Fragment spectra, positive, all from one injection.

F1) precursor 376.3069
dominant [>70%]	376.307 [C20H42NO5+ precursor]
minor [10-30%]	151.096 [C6H15O4+]; 191.180 [C14H23+]
trace [<10%]	89.062; 95.087 [C7H11+]; 111.080 [C7H11O+]; 133.086; 135.118 [C10H15+]; 149.135; 151.151; 153.125; 192.180; 209.192; 312.839; 326.187; 331.707; 337.364; 341.269 [C20H37O4+ (loss of H2O + NH3)]; 360.108
Which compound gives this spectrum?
Tentative composition C20H42NO5+. Retention 914 s.

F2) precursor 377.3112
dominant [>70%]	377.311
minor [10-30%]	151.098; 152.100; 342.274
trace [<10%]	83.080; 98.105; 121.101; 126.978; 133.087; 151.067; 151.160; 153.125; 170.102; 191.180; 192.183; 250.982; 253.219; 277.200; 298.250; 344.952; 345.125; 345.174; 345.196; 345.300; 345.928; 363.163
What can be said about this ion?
Neutral losses: H2O + NH3 to 342.274. Retention 922 s.

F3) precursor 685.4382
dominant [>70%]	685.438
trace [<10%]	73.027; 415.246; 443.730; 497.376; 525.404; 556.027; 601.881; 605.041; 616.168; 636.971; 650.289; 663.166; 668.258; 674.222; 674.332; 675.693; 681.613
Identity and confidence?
Tentative composition C42H63NaO4P+. Another ion of the same compound would help confirm this. Retention 924 s.

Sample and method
Organism or sample type: Mus musculus
Instrument: 6545 Q-TOF LC/MS
Study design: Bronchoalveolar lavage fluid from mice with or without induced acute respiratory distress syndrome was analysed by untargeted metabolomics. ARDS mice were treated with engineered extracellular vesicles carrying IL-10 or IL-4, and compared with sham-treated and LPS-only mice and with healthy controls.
Run details: extract: chloroform-methanol-water (1:3:1); treatment: sham; latitude and longitude as deposited: 40.00 N, 83.02 W; material: bronchoalveolar lavage fluid; health: ARDS (acute respiratory distress syndrome)
Study: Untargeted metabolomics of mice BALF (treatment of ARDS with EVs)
